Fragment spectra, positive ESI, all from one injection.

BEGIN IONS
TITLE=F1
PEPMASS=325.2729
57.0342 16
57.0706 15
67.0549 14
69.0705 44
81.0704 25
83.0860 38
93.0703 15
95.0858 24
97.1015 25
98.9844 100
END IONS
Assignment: Small ions: 97.1015 C7H13+, 95.0858 C7H11+, 93.0703 C7H9+, 83.0860 C6H11+, 81.0704 C6H9+, 69.0705 C5H9+, 67.0549 C5H7+. No formula scored well. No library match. Elutes at 14.6 min.

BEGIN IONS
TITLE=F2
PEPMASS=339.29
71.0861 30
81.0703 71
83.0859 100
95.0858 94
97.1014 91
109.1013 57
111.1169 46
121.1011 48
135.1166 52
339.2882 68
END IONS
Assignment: Small ions: 121.1011 C9H13+, 111.1169 C8H15+, 109.1013 C8H13+, 97.1014 C7H13+, 95.0858 C7H11+, 83.0859 C6H11+, 81.0703 C6H9+, 71.0861 C5H11+. No formula scored well. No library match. Elutes at 14.7 min.

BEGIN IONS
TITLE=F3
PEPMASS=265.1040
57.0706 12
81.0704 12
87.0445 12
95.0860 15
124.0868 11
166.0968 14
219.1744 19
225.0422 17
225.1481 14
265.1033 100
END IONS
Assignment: Small ions: 124.0868 C6H10N3+, 95.0860 C7H11+, 87.0445 C4H7O2+, 81.0704 C6H9+. No formula scored well. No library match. Elutes at 14.7 min.

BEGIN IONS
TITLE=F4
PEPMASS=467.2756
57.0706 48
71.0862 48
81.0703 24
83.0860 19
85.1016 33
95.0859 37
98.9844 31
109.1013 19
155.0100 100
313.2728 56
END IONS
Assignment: Small ions: 109.1013 C8H13+, 95.0859 C7H11+, 85.1016 C6H13+, 83.0860 C6H11+, 81.0703 C6H9+, 71.0862 C5H11+. No formula scored well. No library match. Elutes at 14.7 min.

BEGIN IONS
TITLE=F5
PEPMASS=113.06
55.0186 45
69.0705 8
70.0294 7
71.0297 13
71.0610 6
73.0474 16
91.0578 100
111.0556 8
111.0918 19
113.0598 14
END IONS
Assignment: Small ions: 71.0610 C3H7N2+, 70.0294 C3H4NO+, 69.0705 C5H9+. No formula scored well. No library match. Elutes at 14.8 min.

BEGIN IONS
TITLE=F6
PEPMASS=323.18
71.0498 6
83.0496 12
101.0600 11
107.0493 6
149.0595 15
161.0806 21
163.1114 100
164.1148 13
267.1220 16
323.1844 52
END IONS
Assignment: Small ions: 107.0493 C7H7O+, 101.0600 C5H9O2+, 83.0496 C5H7O+, 71.0498 C4H7O+. No formula scored well. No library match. Elutes at 14.8 min.

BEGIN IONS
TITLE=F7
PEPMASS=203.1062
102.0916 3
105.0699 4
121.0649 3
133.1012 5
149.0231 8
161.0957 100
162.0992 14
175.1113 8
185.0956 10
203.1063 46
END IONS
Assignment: No formula scored well. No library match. Elutes at 14.8 min.

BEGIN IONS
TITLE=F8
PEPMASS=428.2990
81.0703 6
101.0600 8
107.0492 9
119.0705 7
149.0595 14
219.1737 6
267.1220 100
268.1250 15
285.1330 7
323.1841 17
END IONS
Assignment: Small ions: 119.0705 C5H11O3+, 107.0492 C7H7O+, 101.0600 C5H9O2+, 81.0703 C6H9+. No formula scored well. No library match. Elutes at 14.9 min.

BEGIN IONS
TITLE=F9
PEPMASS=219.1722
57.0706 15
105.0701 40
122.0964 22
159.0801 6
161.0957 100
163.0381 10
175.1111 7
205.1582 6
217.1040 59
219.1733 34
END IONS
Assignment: No formula scored well. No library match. Elutes at 14.9 min.

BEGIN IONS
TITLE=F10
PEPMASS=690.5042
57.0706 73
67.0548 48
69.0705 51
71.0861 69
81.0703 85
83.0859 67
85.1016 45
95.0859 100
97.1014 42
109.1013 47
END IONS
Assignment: Small ions: 109.1013 C8H13+, 97.1014 C7H13+, 95.0859 C7H11+, 85.1016 C6H13+, 83.0859 C6H11+, 81.0703 C6H9+, 71.0861 C5H11+, 69.0705 C5H9+, 67.0548 C5H7+. No formula scored well. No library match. Elutes at 14.9 min.

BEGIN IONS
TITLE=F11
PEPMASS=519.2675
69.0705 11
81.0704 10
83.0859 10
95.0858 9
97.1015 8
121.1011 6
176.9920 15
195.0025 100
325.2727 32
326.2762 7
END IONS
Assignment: Small ions: 121.1011 C9H13+, 97.1015 C7H13+, 95.0858 C7H11+, 83.0859 C6H11+, 81.0704 C6H9+, 69.0705 C5H9+. No formula scored well. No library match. Elutes at 14.9 min.

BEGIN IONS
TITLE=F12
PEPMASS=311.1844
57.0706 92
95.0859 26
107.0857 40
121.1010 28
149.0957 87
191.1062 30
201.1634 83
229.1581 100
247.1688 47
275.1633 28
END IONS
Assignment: Small ions: 121.1010 C9H13+, 107.0857 C8H11+, 95.0859 C7H11+. No formula scored well. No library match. Elutes at 14.9 min.

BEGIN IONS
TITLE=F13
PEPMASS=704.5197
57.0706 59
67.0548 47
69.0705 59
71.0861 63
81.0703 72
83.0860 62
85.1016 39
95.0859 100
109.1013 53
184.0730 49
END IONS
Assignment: Small ions: 109.1013 C8H13+, 95.0859 C7H11+, 85.1016 C6H13+, 83.0860 C6H11+, 81.0703 C6H9+, 71.0861 C5H11+, 69.0705 C5H9+, 67.0548 C5H7+. No formula scored well. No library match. Elutes at 14.9 min.

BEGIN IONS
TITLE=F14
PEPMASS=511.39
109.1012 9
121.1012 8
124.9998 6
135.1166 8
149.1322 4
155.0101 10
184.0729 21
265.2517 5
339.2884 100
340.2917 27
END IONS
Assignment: Small ions: 121.1012 C9H13+, 109.1012 C8H13+. No formula scored well. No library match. Elutes at 15.0 min.

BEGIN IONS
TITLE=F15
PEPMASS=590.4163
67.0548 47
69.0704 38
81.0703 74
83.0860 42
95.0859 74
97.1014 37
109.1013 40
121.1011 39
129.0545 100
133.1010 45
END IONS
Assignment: Small ions: 133.1010 C10H13+, 129.0545 C6H9O3+, 121.1011 C9H13+, 109.1013 C8H13+, 97.1014 C7H13+, 95.0859 C7H11+, 83.0860 C6H11+, 81.0703 C6H9+, 69.0704 C5H9+, 67.0548 C5H7+. No formula scored well. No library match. Elutes at 15.0 min.

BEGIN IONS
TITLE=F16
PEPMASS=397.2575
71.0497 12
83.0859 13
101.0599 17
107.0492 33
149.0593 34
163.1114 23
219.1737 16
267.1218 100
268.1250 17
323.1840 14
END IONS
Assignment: Small ions: 107.0492 C7H7O+, 101.0599 C5H9O2+, 83.0859 C6H11+, 71.0497 C4H7O+. No formula scored well. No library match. Elutes at 15.0 min.

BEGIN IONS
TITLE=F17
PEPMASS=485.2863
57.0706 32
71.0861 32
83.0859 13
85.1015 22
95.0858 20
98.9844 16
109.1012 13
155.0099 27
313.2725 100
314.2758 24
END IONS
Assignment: Small ions: 109.1012 C8H13+, 95.0858 C7H11+, 85.1015 C6H13+, 83.0859 C6H11+, 71.0861 C5H11+, 57.0706 C4H9+. No formula scored well. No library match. Elutes at 15.0 min.

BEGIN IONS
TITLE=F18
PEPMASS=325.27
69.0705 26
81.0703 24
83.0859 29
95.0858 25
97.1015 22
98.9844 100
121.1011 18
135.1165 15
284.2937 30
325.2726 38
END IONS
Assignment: Small ions: 121.1011 C9H13+, 97.1015 C7H13+, 95.0858 C7H11+, 83.0859 C6H11+, 81.0703 C6H9+, 69.0705 C5H9+. No formula scored well. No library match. Elutes at 15.0 min.

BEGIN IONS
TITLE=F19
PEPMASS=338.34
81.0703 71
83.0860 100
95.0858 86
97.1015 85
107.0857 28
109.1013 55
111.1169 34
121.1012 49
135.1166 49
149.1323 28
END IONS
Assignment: Small ions: 121.1012 C9H13+, 111.1169 C8H15+, 109.1013 C8H13+, 107.0857 C8H11+, 97.1015 C7H13+, 95.0858 C7H11+, 83.0860 C6H11+, 81.0703 C6H9+. No formula scored well. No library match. Elutes at 15.0 min.

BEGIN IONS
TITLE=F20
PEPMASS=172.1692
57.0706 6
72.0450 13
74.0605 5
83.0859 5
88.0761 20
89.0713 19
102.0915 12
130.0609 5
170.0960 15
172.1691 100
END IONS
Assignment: Small ions: 102.0915 C5H12NO+, 88.0761 C4H10NO+, 83.0859 C6H11+, 74.0605 C3H8NO+, 72.0450 C3H6NO+. No formula scored well. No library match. Elutes at 15.1 min.

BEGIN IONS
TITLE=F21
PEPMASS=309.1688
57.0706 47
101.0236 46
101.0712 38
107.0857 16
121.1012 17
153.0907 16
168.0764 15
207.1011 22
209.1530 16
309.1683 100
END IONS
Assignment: Small ions: 121.1012 C9H13+, 107.0857 C8H11+, 101.0712 C4H9N2O+, 101.0236 C4H5O3+. No formula scored well. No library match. Elutes at 15.1 min.

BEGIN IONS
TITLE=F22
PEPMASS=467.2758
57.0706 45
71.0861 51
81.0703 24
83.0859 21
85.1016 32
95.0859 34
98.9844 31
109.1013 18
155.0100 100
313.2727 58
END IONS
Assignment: Small ions: 109.1013 C8H13+, 95.0859 C7H11+, 85.1016 C6H13+, 83.0859 C6H11+, 81.0703 C6H9+, 71.0861 C5H11+. No formula scored well. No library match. Elutes at 15.1 min.

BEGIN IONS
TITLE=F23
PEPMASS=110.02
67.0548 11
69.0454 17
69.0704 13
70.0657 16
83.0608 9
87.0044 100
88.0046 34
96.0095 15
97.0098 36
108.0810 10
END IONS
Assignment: No formula scored well. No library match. Elutes at 15.1 min.

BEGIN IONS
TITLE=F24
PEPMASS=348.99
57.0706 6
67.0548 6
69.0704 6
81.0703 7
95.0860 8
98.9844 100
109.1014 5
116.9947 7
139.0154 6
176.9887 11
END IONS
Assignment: Small ions: 109.1014 C8H13+, 95.0860 C7H11+, 81.0703 C6H9+, 69.0704 C5H9+, 67.0548 C5H7+. No formula scored well. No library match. Elutes at 15.2 min.

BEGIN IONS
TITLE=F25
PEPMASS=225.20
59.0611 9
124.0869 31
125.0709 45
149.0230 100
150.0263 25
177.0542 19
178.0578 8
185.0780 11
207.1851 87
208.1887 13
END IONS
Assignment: No formula scored well. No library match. Elutes at 15.3 min.

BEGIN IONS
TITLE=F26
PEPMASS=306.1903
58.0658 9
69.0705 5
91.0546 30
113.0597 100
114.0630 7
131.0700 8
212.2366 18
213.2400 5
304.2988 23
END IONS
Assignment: Small ions: 113.0597 C6H9O2+, 91.0546 C7H7+, 58.0658 C3H8N+. Possible markers: 91.0546 (benzyl or tropylium). No formula scored well. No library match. Elutes at 15.3 min.

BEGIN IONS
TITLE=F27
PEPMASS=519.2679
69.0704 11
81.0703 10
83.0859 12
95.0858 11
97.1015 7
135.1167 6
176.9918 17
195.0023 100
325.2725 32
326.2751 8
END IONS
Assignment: Small ions: 97.1015 C7H13+, 95.0858 C7H11+, 83.0859 C6H11+, 81.0703 C6H9+, 69.0704 C5H9+. No formula scored well. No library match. Elutes at 15.3 min.

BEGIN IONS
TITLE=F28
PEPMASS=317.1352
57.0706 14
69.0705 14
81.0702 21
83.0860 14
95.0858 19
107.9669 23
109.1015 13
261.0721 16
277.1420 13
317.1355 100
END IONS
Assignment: Small ions: 109.1015 C8H13+, 95.0858 C7H11+, 83.0860 C6H11+, 81.0702 C6H9+, 69.0705 C5H9+. No formula scored well. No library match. Elutes at 15.3 min.

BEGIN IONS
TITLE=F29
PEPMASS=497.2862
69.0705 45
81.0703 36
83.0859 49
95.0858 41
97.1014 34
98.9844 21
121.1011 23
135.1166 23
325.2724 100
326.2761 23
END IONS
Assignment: Small ions: 121.1011 C9H13+, 97.1014 C7H13+, 95.0858 C7H11+, 83.0859 C6H11+, 81.0703 C6H9+, 69.0705 C5H9+. No formula scored well. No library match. Elutes at 15.3 min.

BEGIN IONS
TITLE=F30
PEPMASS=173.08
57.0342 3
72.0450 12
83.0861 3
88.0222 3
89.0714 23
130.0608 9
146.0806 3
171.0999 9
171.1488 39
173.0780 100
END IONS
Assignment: Small ions: 83.0861 C6H11+. No formula scored well. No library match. Elutes at 15.3 min.

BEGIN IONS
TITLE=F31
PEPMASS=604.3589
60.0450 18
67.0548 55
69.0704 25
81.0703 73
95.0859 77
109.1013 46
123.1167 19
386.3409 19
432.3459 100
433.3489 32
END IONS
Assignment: Small ions: 123.1167 C9H15+, 109.1013 C8H13+, 95.0859 C7H11+, 81.0703 C6H9+, 69.0704 C5H9+, 67.0548 C5H7+, 60.0450 C2H6NO+. No formula scored well. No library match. Elutes at 15.4 min.

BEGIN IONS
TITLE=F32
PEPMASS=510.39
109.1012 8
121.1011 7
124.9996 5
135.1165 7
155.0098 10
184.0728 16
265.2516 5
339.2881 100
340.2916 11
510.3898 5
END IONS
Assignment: Small ions: 121.1011 C9H13+, 109.1012 C8H13+. No formula scored well. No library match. Elutes at 15.4 min.

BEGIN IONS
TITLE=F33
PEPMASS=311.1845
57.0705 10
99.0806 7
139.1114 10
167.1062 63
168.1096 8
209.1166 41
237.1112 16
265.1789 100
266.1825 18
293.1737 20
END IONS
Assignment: Small ions: 99.0806 C6H11O+, 57.0705 C4H9+. No formula scored well. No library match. Elutes at 15.4 min.

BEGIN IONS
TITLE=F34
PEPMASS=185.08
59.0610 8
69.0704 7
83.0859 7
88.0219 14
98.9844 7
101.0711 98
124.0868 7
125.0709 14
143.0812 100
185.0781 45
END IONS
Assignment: Small ions: 125.0709 C6H9N2O+, 124.0868 C6H10N3+, 83.0859 C6H11+, 69.0704 C5H9+, 59.0610 C2H7N2+. No formula scored well. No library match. Elutes at 15.4 min.

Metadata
Organism: Nostoc punctiforme
Instrument: Q Exactive
Preparation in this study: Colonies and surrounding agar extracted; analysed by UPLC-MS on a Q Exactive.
Medium: BG11 agar (with nitrogen)
Genotype: pks2 knockout
Extract: colony and surrounding agar
Strain: ATCC 29133 (PCC 73102)
Study: Nostoc punctiforme ATCC 29133
Repository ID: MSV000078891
